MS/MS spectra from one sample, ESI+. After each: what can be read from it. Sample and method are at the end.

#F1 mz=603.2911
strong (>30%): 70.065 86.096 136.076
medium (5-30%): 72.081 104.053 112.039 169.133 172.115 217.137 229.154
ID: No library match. Formula: undetermined. Small ions: 169.133 C9H17N2O+, 136.076 C8H10NO+, 112.039 C5H6NO2+, 86.096 C5H12N+, 72.081 C4H10N+, 70.065 C4H8N+. Commonly read as 136.076 (tyrosine immonium), 86.096 (leucine or isoleucine immonium), 70.065 (proline immonium), though other structures fit. Observed at 4.3 min.

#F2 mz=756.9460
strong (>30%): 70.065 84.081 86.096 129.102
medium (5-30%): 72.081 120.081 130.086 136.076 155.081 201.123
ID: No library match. Formula: undetermined. Small ions: 155.081 C7H11N2O2+, 136.076 C8H10NO+, 130.086 C6H12NO2+, 129.102 C6H13N2O+, 86.096 C5H12N+, 84.081 C5H10N+, 72.081 C4H10N+, 70.065 C4H8N+. Commonly read as 136.076 (tyrosine immonium), 86.096 (leucine or isoleucine immonium), 84.081 (lysine or pipecolate immonium), though other structures fit. Observed at 4.3 min.

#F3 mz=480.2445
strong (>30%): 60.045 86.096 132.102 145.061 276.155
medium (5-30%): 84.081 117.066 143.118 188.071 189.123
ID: Main product ions: 132.102 C6H14NO2+, 86.096 C5H12N+. Ion formula probably C22H34N5O7+. Estimated probability 0.54. Observed at 2.8 min.
Possible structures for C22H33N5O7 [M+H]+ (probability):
- 0.06 CC(C)CC(NC(=O)C(Cc1ccccc1)NC(=O)CNC(=O)CNC(=O)C(N)CO)C(=O)O
- 0.05 CC(=O)NCC(=O)NC(CO)C(=O)NC(Cc1ccc(O)cc1)C(=O)N(C)C(C(N)=O)C(C)C
- 0.04 CCC(C)C(NC(=O)C(Cc1ccccc1)NC(=O)CNC(=O)CNC(=O)C(N)CO)C(=O)O (in silico)
- 0.03 CCC(C)C(NC(=O)CNC(=O)C(CO)NC(=O)CNC(=O)C(N)Cc1ccccc1)C(=O)O (in silico)
- 0.82 something else

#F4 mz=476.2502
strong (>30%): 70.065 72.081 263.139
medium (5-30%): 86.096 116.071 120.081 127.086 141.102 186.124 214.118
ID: Peaks explained: 263.139 C14H19N2O3+, 86.096 C5H12N+, 72.081 C4H10N+, 70.065 C4H8N+. Ion C23H34N5O6+, likely [M+H]+ of C23H33N5O6; structure open. Estimated probability 0.82. Observed at 4.1 min.
Possible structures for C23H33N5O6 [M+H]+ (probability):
- 0.17 CC(C)C(NC(=O)C(N)CC(N)=O)C(=O)N1CCCC1C(=O)NC(Cc1ccccc1)C(=O)O (in silico)
- 0.83 something else

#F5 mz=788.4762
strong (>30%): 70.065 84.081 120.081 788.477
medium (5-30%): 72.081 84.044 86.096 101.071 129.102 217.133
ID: Ion formula probably C36H66N7O12+. This ion alone may not settle the call. Estimated probability 0.78. Observed at 3.6 min.

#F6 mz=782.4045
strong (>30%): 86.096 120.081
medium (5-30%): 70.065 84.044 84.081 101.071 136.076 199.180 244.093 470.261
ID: Ion formula probably C37H57N7NaO10+. This ion alone may not settle the call. Estimated probability 0.64. Observed at 4.8 min.

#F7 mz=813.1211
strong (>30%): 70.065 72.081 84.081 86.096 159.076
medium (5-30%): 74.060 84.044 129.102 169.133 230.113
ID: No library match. Formula: undetermined. Small ions: 159.076 C6H11N2O3+, 129.102 C6H13N2O+, 86.096 C5H12N+, 84.081 C5H10N+, 84.044 C4H6NO+, 74.060 C3H8NO+, 72.081 C4H10N+, 70.065 C4H8N+. Commonly read as 86.096 (leucine or isoleucine immonium), 84.081 (lysine or pipecolate immonium), 70.065 (proline immonium), though other structures fit. Observed at 4.5 min.

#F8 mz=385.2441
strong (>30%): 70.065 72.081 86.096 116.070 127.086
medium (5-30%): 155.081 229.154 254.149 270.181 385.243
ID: Peaks explained: 116.070 C5H10NO2+, 86.096 C5H12N+, 70.065 C4H8N+. Ion C18H33N4O5+, likely [M+H]+ of C18H32N4O5; structure open. Estimated probability 0.82. Observed at 3.9 min.

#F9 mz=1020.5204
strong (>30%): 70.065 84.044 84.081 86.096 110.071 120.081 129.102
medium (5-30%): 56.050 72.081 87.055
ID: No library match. Formula: undetermined. Small ions: 129.102 C6H13N2O+, 120.081 C8H10N+, 110.071 C5H8N3+, 86.096 C5H12N+, 84.081 C5H10N+, 84.044 C4H6NO+, 70.065 C4H8N+, 56.050 C3H6N+. Commonly read as 120.081 (phenylalanine immonium), 110.071 (histidine immonium), 86.096 (leucine or isoleucine immonium), though other structures fit. Observed at 5.0 min.

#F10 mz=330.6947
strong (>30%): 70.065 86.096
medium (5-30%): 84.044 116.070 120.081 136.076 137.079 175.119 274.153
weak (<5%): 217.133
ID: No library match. Formula: undetermined. Small ions: 120.081 C8H10N+, 116.070 C5H10NO2+, 86.096 C5H12N+, 84.044 C4H6NO+, 70.065 C4H8N+. Commonly read as 120.081 (phenylalanine immonium), 86.096 (leucine or isoleucine immonium), 70.065 (proline immonium), though other structures fit. Observed at 3.7 min.

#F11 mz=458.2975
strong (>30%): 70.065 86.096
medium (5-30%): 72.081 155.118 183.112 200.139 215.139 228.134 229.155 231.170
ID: Peaks explained: 228.134 C10H18N3O3+, 215.139 C10H19N2O3+, 200.139 C9H18N3O2+, 86.096 C5H12N+, 72.081 C4H10N+, 70.065 C4H8N+. Ion C21H40N5O6+, likely [M+H]+ of C21H39N5O6; structure open. Estimated probability 0.84. Observed at 4.2 min.

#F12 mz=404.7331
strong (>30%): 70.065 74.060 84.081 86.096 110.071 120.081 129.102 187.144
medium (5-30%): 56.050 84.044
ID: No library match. Formula: undetermined. Small ions: 129.102 C6H13N2O+, 120.081 C8H10N+, 110.071 C5H8N3+, 86.096 C5H12N+, 84.081 C5H10N+, 74.060 C3H8NO+, 70.065 C4H8N+, 56.050 C3H6N+. Commonly read as 120.081 (phenylalanine immonium), 110.071 (histidine immonium), 86.096 (leucine or isoleucine immonium), though other structures fit. Observed at 3.2 min.

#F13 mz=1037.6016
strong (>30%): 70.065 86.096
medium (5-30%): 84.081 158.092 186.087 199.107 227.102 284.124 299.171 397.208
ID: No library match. Formula: undetermined. Small ions: 158.092 C6H12N3O2+, 86.096 C5H12N+, 84.081 C5H10N+, 70.065 C4H8N+. Commonly read as 86.096 (leucine or isoleucine immonium), 84.081 (lysine or pipecolate immonium), 70.065 (proline immonium), though other structures fit. Observed at 5.0 min.

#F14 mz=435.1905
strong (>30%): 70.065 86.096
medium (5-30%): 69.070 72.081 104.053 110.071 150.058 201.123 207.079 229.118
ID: Fragment formulas: 229.118 C10H17N2O4+, 150.058 C5H12NO2S+, 104.053 C4H10NS+, 86.096 C5H12N+, 72.081 C4H10N+, 70.065 C4H8N+. Ion C17H31N4O7S+, likely [M+H]+ of C17H30N4O7S; structure open. Estimated probability 0.82. Observed at 3.4 min.
Possible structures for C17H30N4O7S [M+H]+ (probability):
- 0.09 CSCCC(NC(=O)CNC(=O)C(CC(=O)O)NC(=O)C(N)CC(C)C)C(=O)O (in silico)
- 0.04 CCC(C)C(N)C(=O)NC(CC(=O)O)C(=O)NCC(=O)NC(CCSC)C(=O)O (in silico)
- 0.87 something else

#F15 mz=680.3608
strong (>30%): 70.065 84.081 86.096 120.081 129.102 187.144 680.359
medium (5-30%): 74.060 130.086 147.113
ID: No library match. Formula candidates: C31H50N7O10+, score 0.09. Small ions: 147.113 C6H15N2O2+, 130.086 C6H12NO2+, 129.102 C6H13N2O+, 120.081 C8H10N+, 86.096 C5H12N+, 84.081 C5H10N+, 74.060 C3H8NO+, 70.065 C4H8N+. Commonly read as 120.081 (phenylalanine immonium), 86.096 (leucine or isoleucine immonium), 84.081 (lysine or pipecolate immonium), though other structures fit. Observed at 3.6 min.

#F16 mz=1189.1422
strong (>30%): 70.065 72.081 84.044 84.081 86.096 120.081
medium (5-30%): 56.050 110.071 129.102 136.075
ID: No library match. Formula: undetermined. Small ions: 129.102 C6H13N2O+, 120.081 C8H10N+, 86.096 C5H12N+, 84.081 C5H10N+, 84.044 C4H6NO+, 72.081 C4H10N+, 70.065 C4H8N+, 56.050 C3H6N+. Commonly read as 120.081 (phenylalanine immonium), 86.096 (leucine or isoleucine immonium), 84.081 (lysine or pipecolate immonium), though other structures fit. Observed at 4.8 min.

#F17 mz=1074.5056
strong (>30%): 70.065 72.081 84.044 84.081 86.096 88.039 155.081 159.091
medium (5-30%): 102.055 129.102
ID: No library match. Formula: undetermined. Small ions: 159.091 C10H11N2+, 155.081 C7H11N2O2+, 88.039 C3H6NO2+, 86.096 C5H12N+, 84.081 C5H10N+, 84.044 C4H6NO+, 72.081 C4H10N+, 70.065 C4H8N+. Commonly read as 159.091 (tryptophan immonium), 86.096 (leucine or isoleucine immonium), 84.081 (lysine or pipecolate immonium), though other structures fit. Observed at 4.9 min.

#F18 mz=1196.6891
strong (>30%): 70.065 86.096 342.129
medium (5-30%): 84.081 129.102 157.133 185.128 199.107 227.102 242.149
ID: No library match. Formula: undetermined. Small ions: 157.133 C8H17N2O+, 129.102 C6H13N2O+, 86.096 C5H12N+, 84.081 C5H10N+, 70.065 C4H8N+. Commonly read as 86.096 (leucine or isoleucine immonium), 70.065 (proline immonium), though other structures fit. Observed at 4.3 min.

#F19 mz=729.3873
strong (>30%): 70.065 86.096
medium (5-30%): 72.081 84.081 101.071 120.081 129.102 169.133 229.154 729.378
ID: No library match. Formula: undetermined. Small ions: 169.133 C9H17N2O+, 129.102 C6H13N2O+, 120.081 C8H10N+, 101.071 C4H9N2O+, 86.096 C5H12N+, 84.081 C5H10N+, 72.081 C4H10N+, 70.065 C4H8N+. Commonly read as 120.081 (phenylalanine immonium), 86.096 (leucine or isoleucine immonium), 84.081 (lysine or pipecolate immonium), though other structures fit. Observed at 4.0 min.

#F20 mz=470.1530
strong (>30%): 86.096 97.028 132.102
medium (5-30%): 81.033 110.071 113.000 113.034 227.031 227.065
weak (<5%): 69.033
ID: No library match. Formula candidates: C16H29N3O11P+, score 0.68; C21H25N3NaO8+, score 0.08. Top candidate: [M+H]+ of C16H28N3O11P. Small ions: 132.102 C6H14NO2+, 113.034 C4H5N2O2+, 110.071 C5H8N3+, 97.028 C5H5O2+, 86.096 C5H12N+, 81.033 C5H5O+. Commonly read as 86.096 (leucine or isoleucine immonium), though other structures fit. Observed at 1.1 min.

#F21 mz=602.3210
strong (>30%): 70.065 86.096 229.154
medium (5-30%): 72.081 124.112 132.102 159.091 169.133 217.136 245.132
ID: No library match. Formula candidates: C27H48N5O8S+, score 0.57; C35H44N3O6+, score 0.19. Top candidate: [M+H]+ of C27H47N5O8S. Assuming C27H48N5O8S+: fragment formulas: 86.096 C5H12N+, 70.065 C4H8N+. Observed at 4.2 min.

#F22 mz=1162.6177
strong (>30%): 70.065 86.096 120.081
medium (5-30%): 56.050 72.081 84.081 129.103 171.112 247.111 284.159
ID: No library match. Formula: undetermined. Small ions: 129.103 C6H13N2O+, 120.081 C8H10N+, 86.096 C5H12N+, 84.081 C5H10N+, 72.081 C4H10N+, 70.065 C4H8N+, 56.050 C3H6N+. Commonly read as 120.081 (phenylalanine immonium), 86.096 (leucine or isoleucine immonium), 84.081 (lysine or pipecolate immonium), though other structures fit. Observed at 5.0 min.

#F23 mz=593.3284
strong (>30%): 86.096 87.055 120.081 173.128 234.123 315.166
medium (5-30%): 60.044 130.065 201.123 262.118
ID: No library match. Formula candidates: C28H45N6O8+, score 0.42. Small ions: 173.128 C8H17N2O2+, 130.065 C9H8N+, 120.081 C8H10N+, 87.055 C3H7N2O+, 86.096 C5H12N+, 60.044 C2H6NO+. Commonly read as 120.081 (phenylalanine immonium), 86.096 (leucine or isoleucine immonium), though other structures fit. Observed at 4.6 min.

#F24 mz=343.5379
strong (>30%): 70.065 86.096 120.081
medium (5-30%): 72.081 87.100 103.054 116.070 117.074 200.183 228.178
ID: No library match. Formula: undetermined. Small ions: 120.081 C8H10N+, 116.070 C5H10NO2+, 103.054 C8H7+, 86.096 C5H12N+, 72.081 C4H10N+, 70.065 C4H8N+. Commonly read as 120.081 (phenylalanine immonium), 86.096 (leucine or isoleucine immonium), 70.065 (proline immonium), though other structures fit. Observed at 3.8 min.

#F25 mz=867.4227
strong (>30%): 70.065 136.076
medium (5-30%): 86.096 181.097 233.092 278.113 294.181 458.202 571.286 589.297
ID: Ion C40H60N8NaO12+, likely [2M+Na]+ of C20H30N4O6; structure open. This ion alone may not settle the call. Estimated probability 0.72. Observed at 4.2 min.

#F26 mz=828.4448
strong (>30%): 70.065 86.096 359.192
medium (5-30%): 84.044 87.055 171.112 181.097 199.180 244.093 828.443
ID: Fragments: 199.180 C11H23N2O+, 171.112 C8H15N2O2+, 86.096 C5H12N+, 70.065 C4H8N+. Ion C36H62N9O13+, likely [M+H]+ of C36H61N9O13; structure open. Estimated probability 0.70. Observed at 3.6 min.

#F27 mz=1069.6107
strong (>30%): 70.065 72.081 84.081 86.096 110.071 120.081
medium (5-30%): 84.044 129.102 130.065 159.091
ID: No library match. Formula: undetermined. Small ions: 159.091 C10H11N2+, 130.065 C9H8N+, 120.081 C8H10N+, 110.071 C5H8N3+, 86.096 C5H12N+, 84.081 C5H10N+, 72.081 C4H10N+, 70.065 C4H8N+. Commonly read as 159.091 (tryptophan immonium), 130.065 (indole methylene), 120.081 (phenylalanine immonium), though other structures fit. Observed at 4.8 min.

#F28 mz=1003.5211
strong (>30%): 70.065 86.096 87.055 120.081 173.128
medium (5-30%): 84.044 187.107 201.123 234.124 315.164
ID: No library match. Formula: undetermined. Small ions: 173.128 C8H17N2O2+, 120.081 C8H10N+, 87.055 C3H7N2O+, 86.096 C5H12N+, 84.044 C4H6NO+, 70.065 C4H8N+. Commonly read as 120.081 (phenylalanine immonium), 86.096 (leucine or isoleucine immonium), 84.044 (glutamate or glutamine fragment), though other structures fit. Observed at 4.4 min.

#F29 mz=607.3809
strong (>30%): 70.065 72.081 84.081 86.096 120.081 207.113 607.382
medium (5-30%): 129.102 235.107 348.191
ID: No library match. Formula candidates: C30H51N6O7+, score 0.53. Top candidate: [M+H]+ of C30H50N6O7. Assuming C30H51N6O7+: assigned ions: 120.081 C8H10N+, 86.096 C5H12N+, 70.065 C4H8N+. Observed at 4.0 min.

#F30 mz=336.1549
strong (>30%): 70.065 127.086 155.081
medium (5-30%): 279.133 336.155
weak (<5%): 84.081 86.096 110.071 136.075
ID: Main product ions: 127.086 C6H11N2O+, 70.065 C4H8N+. Likely Gly-Pro-Tyr, NCC(=O)N1CCCC1C(=O)NC(Cc1ccc(O)cc1)C(=O)O or a close isomer (C16H21N3O5, [M+H]+). Estimated probability 0.74. Observed at 2.1 min.
Possible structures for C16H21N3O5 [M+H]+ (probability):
- 0.74 Gly-Pro-Tyr, NCC(=O)N1CCCC1C(=O)NC(Cc1ccc(O)cc1)C(=O)O
- 0.26 something else

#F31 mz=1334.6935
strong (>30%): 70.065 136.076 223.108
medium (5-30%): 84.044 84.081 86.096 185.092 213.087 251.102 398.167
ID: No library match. Formula: undetermined. Small ions: 136.076 C8H10NO+, 86.096 C5H12N+, 84.081 C5H10N+, 84.044 C4H6NO+, 70.065 C4H8N+. Commonly read as 136.076 (tyrosine immonium), 86.096 (leucine or isoleucine immonium), 70.065 (proline immonium), though other structures fit. Observed at 4.7 min.

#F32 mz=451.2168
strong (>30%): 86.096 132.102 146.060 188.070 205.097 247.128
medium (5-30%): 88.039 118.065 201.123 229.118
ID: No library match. Formula: undetermined. Small ions: 132.102 C6H14NO2+, 118.065 C8H8N+, 88.039 C3H6NO2+, 86.096 C5H12N+. Commonly read as 86.096 (leucine or isoleucine immonium), though other structures fit. Observed at 2.4 min.

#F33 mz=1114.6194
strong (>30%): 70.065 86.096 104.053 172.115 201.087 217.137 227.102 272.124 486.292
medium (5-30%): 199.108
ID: Ion formula probably C52H84N13O14+. This ion alone may not settle the call. Estimated probability 0.61. Observed at 4.2 min.

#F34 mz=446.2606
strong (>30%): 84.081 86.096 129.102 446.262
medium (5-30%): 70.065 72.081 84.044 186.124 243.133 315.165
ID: Fragments: 186.124 C8H16N3O2+, 129.102 C6H13N2O+, 86.096 C5H12N+, 84.081 C5H10N+, 84.044 C4H6NO+, 70.065 C4H8N+. Ion C19H36N5O7+, likely [M+H]+ of C19H35N5O7; structure open. Estimated probability 0.86. Observed at 1.3 min.

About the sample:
Species: Mus musculus
MS platform: Q Exactive
Genotype: Baat knockout
Material: duodenum
Extract: 70% methanol
Title: BAAT knockout mouse metabolome
MassIVE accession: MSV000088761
